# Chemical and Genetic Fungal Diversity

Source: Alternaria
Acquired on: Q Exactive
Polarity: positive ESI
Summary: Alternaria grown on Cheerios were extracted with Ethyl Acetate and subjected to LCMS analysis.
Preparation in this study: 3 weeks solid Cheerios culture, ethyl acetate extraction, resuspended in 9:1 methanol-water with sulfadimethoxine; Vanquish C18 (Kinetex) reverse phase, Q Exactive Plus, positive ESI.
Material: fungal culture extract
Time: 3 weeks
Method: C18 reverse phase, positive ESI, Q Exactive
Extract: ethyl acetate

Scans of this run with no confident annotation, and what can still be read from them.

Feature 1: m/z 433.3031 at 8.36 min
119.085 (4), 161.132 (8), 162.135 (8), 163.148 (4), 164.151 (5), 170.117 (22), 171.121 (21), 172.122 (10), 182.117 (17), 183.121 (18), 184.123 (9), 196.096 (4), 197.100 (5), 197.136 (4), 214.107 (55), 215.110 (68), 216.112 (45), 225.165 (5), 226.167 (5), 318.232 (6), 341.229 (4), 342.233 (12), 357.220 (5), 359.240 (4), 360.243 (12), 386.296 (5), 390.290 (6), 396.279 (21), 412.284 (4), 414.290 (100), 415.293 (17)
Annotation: Fragments with one fitting formula: 170.117 C9H16NO2+, 161.132 C12H17+.

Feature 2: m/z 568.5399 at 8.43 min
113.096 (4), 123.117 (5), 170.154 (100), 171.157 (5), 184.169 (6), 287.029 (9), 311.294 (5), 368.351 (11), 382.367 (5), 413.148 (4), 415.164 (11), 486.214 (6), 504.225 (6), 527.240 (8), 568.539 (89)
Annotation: Formula candidates: C34H70N3O3+ (score 0.89, explains 52%). Top candidate: [M+H]+ of C34H69N3O3. If C34H70N3O3+: main product ions: 382.367 C24H48NO2+, 368.351 C23H46NO2+, 311.294 C20H39O2+, 184.169 C11H22NO+, 170.154 C10H20NO+, 123.117 C9H15+, 113.096 C7H13O+.

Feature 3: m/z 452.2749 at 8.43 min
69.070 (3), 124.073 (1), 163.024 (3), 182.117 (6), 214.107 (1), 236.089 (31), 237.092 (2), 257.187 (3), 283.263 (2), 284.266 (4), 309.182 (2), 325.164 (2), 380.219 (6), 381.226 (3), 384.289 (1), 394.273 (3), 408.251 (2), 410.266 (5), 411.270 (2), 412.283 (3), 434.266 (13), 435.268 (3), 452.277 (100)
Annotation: [M+Na]+ of C26H39NO4; a weak lead is Antibiotic PF 1052, CCC(C)C1C(=O)C(=C(O)C2C3C(C)CC(C)CC3C=CC2C2(C)OC2C)C(=O)N1C or something close to it. This scan alone may not settle the call.
Peaks: 69.070 C5H9+; 124.073 C5H11NNaO+; 182.117 C10H16NO2+; 214.107 C10H16NO4+; 236.089 C10H15NNaO4+; 257.187 C16H26NaO+; 283.263 C18H35O2+; 309.182 C19H26NaO2+; 380.219 C22H31NNaO3+ (C4H8O lost); 381.226 C22H32NNaO3+•; 384.289 C25H38NO2+ (CHNaO2 lost); 394.273 C26H36NO2+ (H3NaO2 lost); 408.251 C24H35NNaO3+ (C2H4O lost); 410.266 C24H37NNaO3+ (C2H2O lost); 412.283 C26H38NO3+ (HNaO lost); 434.266 C26H37NNaO3+ (H2O lost); 452.277 C26H39NNaO4+ (precursor)
Ranked candidates for C26H39NO4 [M+Na]+: Antibiotic PF 1052, CCC(C)C1C(=O)C(=C(O)C2C3C(C)CC(C)CC3C=CC2C2(C)OC2C)C(=O)N1C: 57%; C=C(C(C)O)C1C=CC2CC(C)CC(C)C2C1C(O)=C1C(=O)C(C(C)CC)N(C)C1=O: 6%; CC1=CC2CC(C)CC(C)C2C(C(=O)C2=C(O)C(C(C)C)N(C)C2=O)C1C1(C)OC1C: 5%; not listed: 32%

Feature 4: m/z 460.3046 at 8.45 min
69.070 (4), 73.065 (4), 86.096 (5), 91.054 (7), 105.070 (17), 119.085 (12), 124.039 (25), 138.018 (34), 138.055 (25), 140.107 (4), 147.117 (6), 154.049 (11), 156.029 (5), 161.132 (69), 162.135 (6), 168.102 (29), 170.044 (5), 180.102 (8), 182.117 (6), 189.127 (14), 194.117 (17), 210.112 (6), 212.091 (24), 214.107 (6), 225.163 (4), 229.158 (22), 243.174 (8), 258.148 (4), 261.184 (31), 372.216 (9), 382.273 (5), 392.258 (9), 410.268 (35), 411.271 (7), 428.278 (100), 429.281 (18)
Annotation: Likely formula C27H41NO5 ([M+H]+, ion C27H42NO5+).
Peaks: 69.070 C5H9+; 73.065 C4H9O+; 86.096 C5H12N+; 91.054 C7H7+; 105.070 C8H9+; 119.085 C9H11+; 124.039 C6H6NO2+; 138.018 C6H4NO3+; 138.055 C7H8NO2+; 140.107 C8H14NO+; 147.117 C11H15+; 154.049 C7H8NO3+; 156.029 C6H6NO4+; 161.132 C12H17+; 168.102 C9H14NO2+; 170.044 C7H8NO4+; 180.102 C10H14NO2+; 182.117 C10H16NO2+; 189.127 C13H17O+; 194.117 C11H16NO2+; 210.112 C11H16NO3+; 212.091 C10H14NO4+; 214.107 C10H16NO4+; 225.163 C17H21+; 229.158 C16H21O+; 243.174 C17H23O+; 258.148 C16H20NO2+; 261.184 C17H25O2+; 372.216 C22H30NO4+ (C5H12O lost); 382.273 C25H36NO2+ (C2H6O3 lost); 392.258 C26H34NO2+ (CH8O3 lost); 410.268 C26H36NO3+ (CH6O2 lost); 428.278 C26H38NO4+ (CH4O lost)

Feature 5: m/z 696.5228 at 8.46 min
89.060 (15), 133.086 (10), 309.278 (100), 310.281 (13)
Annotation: [M+NH4]+ of C36H70O11; a weak lead is CCCCCCCCC=CCCCCCCCC(=O)OCCOCCOCCOCCOCCOCCOCCOCCOCCO or something close to it. Class: Fatty Acyls.
Peaks: 89.060 C4H9O2+; 133.086 C6H13O3+; 309.278 C20H37O2+
Ranked candidates for C36H70O11 [M+NH4]+: CCCCCCCCC=CCCCCCCCC(=O)OCCOCCOCCOCCOCCOCCOCCOCCOCCO: 65%; not listed: 35%

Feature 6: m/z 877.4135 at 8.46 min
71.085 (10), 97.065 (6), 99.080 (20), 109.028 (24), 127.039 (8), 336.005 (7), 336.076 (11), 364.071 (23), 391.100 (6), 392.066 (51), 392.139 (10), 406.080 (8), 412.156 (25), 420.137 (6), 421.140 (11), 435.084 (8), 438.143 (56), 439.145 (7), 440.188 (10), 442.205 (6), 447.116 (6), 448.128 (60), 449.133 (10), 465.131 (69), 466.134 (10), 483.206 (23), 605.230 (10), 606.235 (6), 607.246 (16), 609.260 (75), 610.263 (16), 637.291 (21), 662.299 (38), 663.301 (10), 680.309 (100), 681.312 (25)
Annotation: Fragments with one fitting formula: 127.039 C6H7O3+, 109.028 C6H5O2+, 99.080 C6H11O+, 97.065 C6H9O+, 71.085 C5H11+.

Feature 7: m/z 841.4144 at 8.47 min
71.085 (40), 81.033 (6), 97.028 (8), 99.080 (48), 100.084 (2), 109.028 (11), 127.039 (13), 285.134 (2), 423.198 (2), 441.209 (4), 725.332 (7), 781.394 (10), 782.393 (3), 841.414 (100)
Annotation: Tentative composition C40H66NaO17+.
Peaks: 71.085 C5H11+; 81.033 C5H5O+; 97.028 C5H5O2+; 99.080 C6H11O+; 109.028 C6H5O2+; 127.039 C6H7O3+; 285.134 C14H21O6+; 423.198 C20H32NaO8+; 441.209 C20H34NaO9+; 725.332 C34H54NaO15+; 781.394 C38H62NaO15+ (C2H4O2 lost); 841.414 C40H66NaO17+ (precursor)

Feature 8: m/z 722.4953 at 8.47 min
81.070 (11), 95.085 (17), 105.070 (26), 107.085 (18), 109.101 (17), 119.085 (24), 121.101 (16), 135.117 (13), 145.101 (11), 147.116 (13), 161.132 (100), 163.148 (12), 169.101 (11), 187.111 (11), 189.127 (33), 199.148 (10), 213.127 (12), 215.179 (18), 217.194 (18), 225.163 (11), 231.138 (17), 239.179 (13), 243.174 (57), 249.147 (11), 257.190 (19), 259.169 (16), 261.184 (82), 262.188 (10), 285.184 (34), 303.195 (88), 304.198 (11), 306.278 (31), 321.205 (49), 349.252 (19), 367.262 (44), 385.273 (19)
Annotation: Formula candidates: C37H73NO10P+ (score 0.76, explains 100%). If C37H73NO10P+: fragments: 385.273 C25H37O3+, 367.262 C25H35O2+, 349.252 C25H33O+, 321.205 C19H29O4+, 306.278 C20H36NO+, 303.195 C19H27O3+, 285.184 C19H25O2+, 261.184 C17H25O2+, 259.169 C17H23O2+, 257.190 C18H25O+, 243.174 C17H23O+, 239.179 C18H23+, 231.138 C15H19O2+, 225.163 C17H21+, 217.194 C16H25+, 215.179 C16H23+, 213.127 C15H17O+, 199.148 C15H19+, 189.127 C13H17O+, 187.111 C13H15O+, 169.101 C13H13+, 163.148 C12H19+, 161.132 C12H17+, 147.116 C11H15+, 145.101 C11H13+, 135.117 C10H15+, 121.101 C9H13+, 119.085 C9H11+, 109.101 C8H13+, 107.085 C8H11+, 105.070 C8H9+, 95.085 C7H11+, 81.070 C6H9+.

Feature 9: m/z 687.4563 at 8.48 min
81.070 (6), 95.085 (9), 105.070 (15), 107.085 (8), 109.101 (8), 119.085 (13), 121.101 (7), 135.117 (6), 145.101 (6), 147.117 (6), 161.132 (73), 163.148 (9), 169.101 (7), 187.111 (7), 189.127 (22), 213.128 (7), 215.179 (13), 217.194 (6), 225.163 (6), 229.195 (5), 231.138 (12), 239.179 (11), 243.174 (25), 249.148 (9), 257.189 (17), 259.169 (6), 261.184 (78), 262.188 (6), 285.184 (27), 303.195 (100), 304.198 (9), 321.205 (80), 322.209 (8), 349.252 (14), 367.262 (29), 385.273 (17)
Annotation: Formula candidates: C39H63N2O8+ (score 0.34, explains 100%). Fragments with one fitting formula: 169.101 C13H13+, 163.148 C12H19+, 161.132 C12H17+, 147.117 C11H15+, 145.101 C11H13+, 135.117 C10H15+, 121.101 C9H13+, 119.085 C9H11+, 109.101 C8H13+, 107.085 C8H11+, 105.070 C8H9+, 95.085 C7H11+, 81.070 C6H9+.

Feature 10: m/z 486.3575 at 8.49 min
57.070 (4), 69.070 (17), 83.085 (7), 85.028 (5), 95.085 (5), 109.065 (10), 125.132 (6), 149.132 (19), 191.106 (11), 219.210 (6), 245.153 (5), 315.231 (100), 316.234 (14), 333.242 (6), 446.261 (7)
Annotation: Formula candidates: C30H48NO4+ (score 0.74, explains 89%). If C30H48NO4+: main product ions: 333.242 C21H33O3+, 315.231 C21H31O2+, 245.153 C16H21O2+, 219.210 C16H27+, 191.106 C12H15O2+, 149.132 C11H17+, 125.132 C9H17+, 109.065 C7H9O+, 95.085 C7H11+, 85.028 C4H5O2+, 83.085 C6H11+, 69.070 C5H9+, 57.070 C4H9+.

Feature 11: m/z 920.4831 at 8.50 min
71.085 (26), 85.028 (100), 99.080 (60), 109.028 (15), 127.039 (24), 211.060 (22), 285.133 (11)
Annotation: Likely formula C44H70O19 ([M+NH4]+, ion C44H74NO19+).
Peaks: 71.085 C5H11+; 85.028 C4H5O2+; 99.080 C6H11O+; 109.028 C6H5O2+; 127.039 C6H7O3+; 211.060 C10H11O5+; 285.133 C14H21O6+

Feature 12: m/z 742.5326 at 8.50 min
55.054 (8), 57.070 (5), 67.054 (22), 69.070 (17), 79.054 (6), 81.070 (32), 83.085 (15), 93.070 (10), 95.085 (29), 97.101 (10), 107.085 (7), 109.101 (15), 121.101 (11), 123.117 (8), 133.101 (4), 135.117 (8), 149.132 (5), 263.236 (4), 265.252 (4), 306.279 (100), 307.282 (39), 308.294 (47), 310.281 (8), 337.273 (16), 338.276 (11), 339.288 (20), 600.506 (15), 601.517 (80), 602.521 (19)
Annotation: [M+H]+ of C41H76NO8P; a weak lead is LNAPE 18:1/N-18:2, CCCCCC=CCC=CCCCCCCCC(=O)NCCOP(=O)(O)OCC(O)COC(=O)CCCCCCCC=CCCCCCCCC or something close to it.
Peaks: 55.054 C4H7+; 57.070 C4H9+; 67.054 C5H7+; 69.070 C5H9+; 79.054 C6H7+; 81.070 C6H9+; 83.085 C6H11+; 93.070 C7H9+; 95.085 C7H11+; 97.101 C7H13+; 107.085 C8H11+; 109.101 C8H13+; 121.101 C9H13+; 123.117 C9H15+; 133.101 C10H13+; 135.117 C10H15+; 149.132 C11H17+; 263.236 C18H31O+; 265.252 C18H33O+; 306.279 C20H36NO+; 308.294 C20H38NO+; 337.273 C21H37O3+; 339.288 C21H39O3+; 601.517 C39H69O4+
Ranked candidates for C41H76NO8P [M+H]+: LNAPE 18:1/N-18:2, CCCCCC=CCC=CCCCCCCCC(=O)NCCOP(=O)(O)OCC(O)COC(=O)CCCCCCCC=CCCCCCCCC: 54%; not listed: 46%

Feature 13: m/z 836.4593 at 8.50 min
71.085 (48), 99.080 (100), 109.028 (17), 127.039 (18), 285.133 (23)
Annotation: Fragments with one fitting formula: 127.039 C6H7O3+, 109.028 C6H5O2+, 99.080 C6H11O+, 71.085 C5H11+.

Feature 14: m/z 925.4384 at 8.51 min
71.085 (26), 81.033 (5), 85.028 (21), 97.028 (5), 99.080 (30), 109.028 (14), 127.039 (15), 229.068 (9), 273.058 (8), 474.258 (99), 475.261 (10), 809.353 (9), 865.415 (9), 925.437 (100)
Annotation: Likely formula C44H70O19 ([M+Na]+, ion C44H70NaO19+).
Peaks: 71.085 C5H11+; 81.033 C5H5O+; 85.028 C4H5O2+; 97.028 C5H5O2+; 99.080 C6H11O+; 109.028 C6H5O2+; 127.039 C6H7O3+; 229.068 C8H14NaO6+; 273.058 C9H14NaO8+; 474.258 C25H39NaO7+•; 809.353 C38H58NaO17+; 865.415 C42H66NaO17+ (C2H4O2 lost); 925.437 C44H70NaO19+ (precursor)

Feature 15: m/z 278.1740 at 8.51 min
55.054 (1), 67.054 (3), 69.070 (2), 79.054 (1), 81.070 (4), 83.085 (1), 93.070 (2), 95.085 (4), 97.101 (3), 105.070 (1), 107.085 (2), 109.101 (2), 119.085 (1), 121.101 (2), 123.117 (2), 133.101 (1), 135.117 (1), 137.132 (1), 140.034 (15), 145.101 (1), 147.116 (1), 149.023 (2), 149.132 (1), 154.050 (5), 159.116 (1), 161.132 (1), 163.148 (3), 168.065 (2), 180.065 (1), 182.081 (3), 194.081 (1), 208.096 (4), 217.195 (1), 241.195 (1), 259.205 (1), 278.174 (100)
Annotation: Likely formula C16H23NO3 ([M+H]+, ion C16H24NO3+).
Peaks: 55.054 C4H7+; 67.054 C5H7+; 69.070 C5H9+; 79.054 C6H7+; 81.070 C6H9+; 83.085 C6H11+; 93.070 C7H9+; 95.085 C7H11+; 97.101 C7H13+; 105.070 C8H9+; 107.085 C8H11+; 109.101 C8H13+; 119.085 C9H11+; 121.101 C9H13+; 123.117 C9H15+; 133.101 C10H13+; 135.117 C10H15+; 137.132 C10H17+; 140.034 C6H6NO3+; 145.101 C11H13+; 147.116 C11H15+; 149.023 C8H5O3+; 149.132 C11H17+; 154.050 C7H8NO3+; 159.116 C12H15+; 161.132 C12H17+; 163.148 C12H19+; 168.065 C8H10NO3+; 180.065 C9H10NO3+ (C7H14 lost); 182.081 C9H12NO3+ (C7H12 lost); 194.081 C10H12NO3+ (C6H12 lost); 208.096 C11H14NO3+ (C5H10 lost); 278.174 C16H24NO3+ (precursor)
Ranked candidates for C16H23NO3 [M+H]+: Cordypyridone B, C=CC1(C)CC(C)CC(C)C1c1c(O)ccn(O)c1=O: 33%; CC1CC(C)C2c3c(ccn(O)c3=O)OC(C)C2(C)C1: 16%; C=CCC1CC(C)CC(C)C1c1c(O)ccn(O)c1=O: 12%; Hypocrellutin A, CC1CC(C)C2c3c(ccn(O)c3=O)OC(C)(C1)C2C: 10%; not listed: 29%

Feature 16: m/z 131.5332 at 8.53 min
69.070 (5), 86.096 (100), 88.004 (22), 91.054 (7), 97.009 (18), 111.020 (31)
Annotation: Unassigned.
